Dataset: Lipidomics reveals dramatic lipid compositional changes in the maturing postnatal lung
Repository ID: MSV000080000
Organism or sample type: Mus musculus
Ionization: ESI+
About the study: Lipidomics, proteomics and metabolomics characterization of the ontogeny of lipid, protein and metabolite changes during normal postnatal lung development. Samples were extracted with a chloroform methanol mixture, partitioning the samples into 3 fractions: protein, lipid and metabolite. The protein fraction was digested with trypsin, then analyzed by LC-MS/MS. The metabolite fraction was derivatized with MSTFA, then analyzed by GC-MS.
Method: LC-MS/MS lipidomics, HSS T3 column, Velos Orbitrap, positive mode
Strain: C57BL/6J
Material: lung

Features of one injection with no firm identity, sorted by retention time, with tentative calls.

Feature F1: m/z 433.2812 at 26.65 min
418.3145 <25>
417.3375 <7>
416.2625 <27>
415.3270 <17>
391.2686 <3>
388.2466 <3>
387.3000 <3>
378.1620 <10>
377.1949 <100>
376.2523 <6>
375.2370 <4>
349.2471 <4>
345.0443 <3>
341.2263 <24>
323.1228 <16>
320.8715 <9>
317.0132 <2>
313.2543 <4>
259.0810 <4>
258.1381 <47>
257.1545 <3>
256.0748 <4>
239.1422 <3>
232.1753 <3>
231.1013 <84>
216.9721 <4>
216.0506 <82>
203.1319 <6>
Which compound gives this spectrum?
The ion is C28H37N2O2+. This scan alone may not settle the call. Much of the strong signal is not assigned to this ion.

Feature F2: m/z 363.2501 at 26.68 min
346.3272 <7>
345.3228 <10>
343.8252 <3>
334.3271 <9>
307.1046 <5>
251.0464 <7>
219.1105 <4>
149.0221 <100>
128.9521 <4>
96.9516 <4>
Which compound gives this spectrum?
Candidate ion formulas, none certain: C22H35O4+, score 0.11. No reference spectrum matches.

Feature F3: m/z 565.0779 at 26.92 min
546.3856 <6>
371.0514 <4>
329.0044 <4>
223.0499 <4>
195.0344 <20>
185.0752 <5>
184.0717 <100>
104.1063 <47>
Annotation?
Tentative composition C16H27N2O16P2+. This scan alone may not settle the call. Confidence 0.69.
Possible structures for C16H26N2O16P2 [M+H]+ (probability): dTDP-D-glucose, Cc1cn(C2CC(O)C(COP(=O)(O)OP(=O)(O)OC3OC(CO)C(O)C(O)C3O)O2)c(=O)[nH]c1=O (0.24); TDP-rhamnose, Cc1cn(C2OC(COP(=O)(O)OP(=O)(O)OC3OC(C)C(O)C(O)C3O)C(O)C2O)c(=O)[nH]c1=O (0.03); other (0.73)
Peaks: 184.0717 C5H15NO4P+; 104.1063 C5H14NO+

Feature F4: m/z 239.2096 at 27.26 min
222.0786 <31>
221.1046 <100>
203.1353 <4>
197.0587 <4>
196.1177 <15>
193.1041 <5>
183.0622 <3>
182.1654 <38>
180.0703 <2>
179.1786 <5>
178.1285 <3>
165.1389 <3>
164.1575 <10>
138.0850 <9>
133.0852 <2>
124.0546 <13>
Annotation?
The ion is C14H27N2O+. This scan alone may not settle the call. Much of the strong signal is not assigned to this ion.

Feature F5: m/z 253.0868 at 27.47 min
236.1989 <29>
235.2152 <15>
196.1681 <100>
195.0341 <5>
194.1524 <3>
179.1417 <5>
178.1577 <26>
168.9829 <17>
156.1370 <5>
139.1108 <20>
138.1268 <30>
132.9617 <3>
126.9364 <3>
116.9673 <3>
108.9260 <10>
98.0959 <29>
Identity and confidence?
By mass alone: 139.1108 C9H15O+. No confident formula. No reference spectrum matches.

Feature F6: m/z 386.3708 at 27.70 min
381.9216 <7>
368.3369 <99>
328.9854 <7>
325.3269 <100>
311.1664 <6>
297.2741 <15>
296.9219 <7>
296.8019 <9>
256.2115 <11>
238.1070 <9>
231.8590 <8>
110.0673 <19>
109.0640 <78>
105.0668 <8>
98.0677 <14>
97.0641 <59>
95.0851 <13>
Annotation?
By mass alone: 109.0640 C7H9O+, 97.0641 C6H9O+, 95.0851 C7H11+. No confident formula. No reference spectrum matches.

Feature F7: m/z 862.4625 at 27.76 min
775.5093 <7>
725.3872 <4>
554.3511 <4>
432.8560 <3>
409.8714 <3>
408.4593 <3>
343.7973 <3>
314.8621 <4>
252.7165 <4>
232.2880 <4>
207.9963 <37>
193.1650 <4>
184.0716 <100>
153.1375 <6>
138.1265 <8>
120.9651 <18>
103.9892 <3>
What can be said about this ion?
By mass alone: 153.1375 C9H17N2+, 138.1265 C9H16N+. No confident formula. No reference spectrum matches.

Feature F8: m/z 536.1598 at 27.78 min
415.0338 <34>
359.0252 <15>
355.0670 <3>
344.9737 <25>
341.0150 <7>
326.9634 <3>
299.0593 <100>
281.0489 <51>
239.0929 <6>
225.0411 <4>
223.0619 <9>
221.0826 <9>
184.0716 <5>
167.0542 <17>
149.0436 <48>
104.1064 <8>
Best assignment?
By mass alone: 149.0436 C5H9O5+, 104.1064 C5H14NO+. No confident formula. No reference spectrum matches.
